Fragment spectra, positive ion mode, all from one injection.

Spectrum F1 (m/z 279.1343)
1. 136.0757=999 = C8H10NO+ (C6H9NO3 lost)
2. 120.0802=608 = C8H10N+ (C6H9NO4 lost)
3. 91.0540=459 = C7H7+ (C7H12N2O4 lost)
4. 116.0708=319 = C5H10NO2+ (C9H9NO2 lost)
5. 119.0486=264 = C8H7O+ (C6H12N2O3 lost)
6. 260.1476=215
7. 176.0913=170 = C7H14NO4+ (C7H5N lost)
8. 129.1027=147 = C6H13N2O+ (C8H6O3 lost)
9. 187.1319=142
10. 232.1543=130
11. 92.0579=118
12. 137.0794=105
13. 103.0538=102 = C8H7+ (C6H12N2O4 lost)
14. 121.0834=97
15. 132.0661=87 = C5H10NO3+ (C9H9NO lost)
16. 175.0855=78 = C10H11N2O+ (C4H8O3 lost)
17. 84.0811=77 = C5H10N+ (C9H9NO4 lost)
18. 186.1248=73
Best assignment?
Tentatively tyrosyl-proline, NC(Cc1ccc(O)cc1)C(=O)N1CCCC1C(=O)O or a related isomer (C14H18N2O4, [M+H]+). Class: Carboxylic acids and derivatives. Confidence 0.61. Eluted at 0.6 min.
Chance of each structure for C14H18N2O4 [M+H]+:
0.61 tyrosyl-proline, NC(Cc1ccc(O)cc1)C(=O)N1CCCC1C(=O)O
0.04 NC(Cc1ccccc1)C(=O)N1CC(O)CC1C(=O)O
0.35 not listed

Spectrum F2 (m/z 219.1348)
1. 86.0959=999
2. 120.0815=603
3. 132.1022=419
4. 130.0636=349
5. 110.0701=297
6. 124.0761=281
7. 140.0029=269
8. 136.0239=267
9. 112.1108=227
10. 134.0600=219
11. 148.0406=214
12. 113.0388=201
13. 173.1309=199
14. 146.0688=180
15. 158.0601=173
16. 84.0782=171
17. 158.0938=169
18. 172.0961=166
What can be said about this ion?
Best ion formula, uncertain: C9H19N2O4+. The call may need more than this one scan. Eluted at 0.7 min.

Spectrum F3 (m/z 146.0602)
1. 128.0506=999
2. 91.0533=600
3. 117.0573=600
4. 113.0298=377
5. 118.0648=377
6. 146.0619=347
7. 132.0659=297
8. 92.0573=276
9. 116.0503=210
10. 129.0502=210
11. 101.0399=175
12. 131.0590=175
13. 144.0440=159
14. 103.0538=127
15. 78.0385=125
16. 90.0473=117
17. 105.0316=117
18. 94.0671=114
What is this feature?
Ion formula C9H8NO+; adduct and structure open. Eluted at 0.7 min.

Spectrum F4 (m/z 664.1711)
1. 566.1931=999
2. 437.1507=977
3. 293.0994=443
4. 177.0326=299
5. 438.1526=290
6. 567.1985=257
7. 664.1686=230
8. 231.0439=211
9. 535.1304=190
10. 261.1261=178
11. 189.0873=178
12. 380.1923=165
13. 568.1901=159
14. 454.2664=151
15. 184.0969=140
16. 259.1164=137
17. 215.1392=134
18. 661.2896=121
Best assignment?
Precursor loses H3PO4 to 566.1931, C5H7NO3 to 535.1304. No confident formula. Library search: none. Eluted at 0.7 min.

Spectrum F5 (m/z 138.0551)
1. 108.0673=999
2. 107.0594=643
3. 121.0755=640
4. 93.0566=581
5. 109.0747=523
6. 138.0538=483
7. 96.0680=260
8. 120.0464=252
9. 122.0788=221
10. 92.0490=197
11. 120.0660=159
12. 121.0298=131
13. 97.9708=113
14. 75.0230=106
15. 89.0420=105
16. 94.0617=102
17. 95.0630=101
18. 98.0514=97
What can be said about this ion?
Ion formula C7H8NO2+; adduct and structure open. Some main peaks are unassigned, so the spectrum may be mixed. Eluted at 0.7 min.

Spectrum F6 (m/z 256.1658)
1. 244.1662=999
2. 130.0859=960 = C6H12NO2+ (C6H10N2O lost)
3. 110.0716=887 = C5H8N3+ (C7H14O3 lost)
4. 127.0860=759 = C6H11N2O+ (C6H11NO2 lost)
5. 147.1124=528 = C6H15N2O2+ (C6H7NO lost)
6. 129.1023=424 = C6H13N2O+ (C6H9NO2 lost)
7. 148.1129=379
8. 226.1560=359 = C11H20N3O2+ (CH2O lost)
9. 84.0808=344 = C5H10N+ (C7H12N2O3 lost)
10. 183.1507=324
11. 155.0818=295 = C7H11N2O2+ (C5H11NO lost)
12. 195.1125=277 = C10H15N2O2+ (C2H7NO lost)
13. 120.0803=265 = C8H10N+ (C4H12N2O3 lost)
14. 227.1410=256
15. 112.0857=249 = C5H10N3+ (C7H12O3 lost)
16. 209.1295=214
17. 175.1194=207
18. 115.0867=187 = C5H11N2O+ (C7H11NO2 lost)
Best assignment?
Best ion formula, uncertain: C12H22N3O3+. Another ion of the same compound would help confirm this. Confidence 0.61. Eluted at 0.8 min.

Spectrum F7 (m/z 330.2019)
1. 217.1171=999 = C9H17N2O4+ (C6H11NO lost)
2. 86.0968=464 = C5H12N+
3. 116.0718=202
4. 110.0698=155
5. 221.1108=152
6. 120.0798=148 = C8H10N+
7. 188.0683=141
8. 187.1072=131 = C8H15N2O3+ (C7H13NO2 lost)
9. 257.0808=130
10. 112.0807=130
11. 127.0860=129 = C6H11N2O+
12. 129.1035=128
13. 153.0652=126 = C7H9N2O2+ (C8H19NO3 lost)
14. 199.1030=123
15. 218.1200=123
16. 302.1035=121
17. 155.9731=116
18. 168.1067=112
Best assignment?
Best ion formula, uncertain: C15H28N3O5+. Confidence 0.59. Eluted at 0.9 min.
Chance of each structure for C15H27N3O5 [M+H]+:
0.14 Leu-Pro-Thr, CC(C)CC(N)C(=O)N1CCCC1C(=O)NC(C(=O)O)C(C)O
0.10 Ile-Pro-Thr, CCC(C)C(N)C(=O)N1CCCC1C(=O)NC(C(=O)O)C(C)O
0.06 Ile-Thr-Pro, CCC(C)C(N)C(=O)NC(C(=O)N1CCCC1C(=O)O)C(C)O
0.04 Leu-Thr-Pro, CC(C)CC(N)C(=O)NC(C(=O)N1CCCC1C(=O)O)C(C)O
0.66 not listed

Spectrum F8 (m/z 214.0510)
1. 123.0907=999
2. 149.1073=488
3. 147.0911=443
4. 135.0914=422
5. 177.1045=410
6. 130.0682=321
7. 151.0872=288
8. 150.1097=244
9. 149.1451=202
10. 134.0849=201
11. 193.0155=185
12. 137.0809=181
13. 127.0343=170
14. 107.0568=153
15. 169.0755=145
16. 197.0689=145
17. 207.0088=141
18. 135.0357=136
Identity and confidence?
Precursor loses HPO3 to 134.0849. Small ions: 147.0911 C9H11N2+, 135.0914 C8H11N2+. No confident formula. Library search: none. Eluted at 1.0 min.

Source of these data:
Listed for the study as a whole: Staphylococcus aureus, Staphylococcus haemolyticus, Acinetobacter pittii, Pantoea conspicua
Mass spectrometer: maXis
Study design: Bacterial isolates from the International Space Station were extracted with 50% methanol and profiled by C18 LC-MS/MS in positive mode. The study pairs metabolomic data with metagenomes of each isolate. Runs include isolate samples, solvent and resuspension buffer blanks.
Extract: 50% methanol
Method: C18 reversed phase, positive mode, maXis Impact
Material: bacterial isolate extract
Title: Metabolome vs Metagenome Project
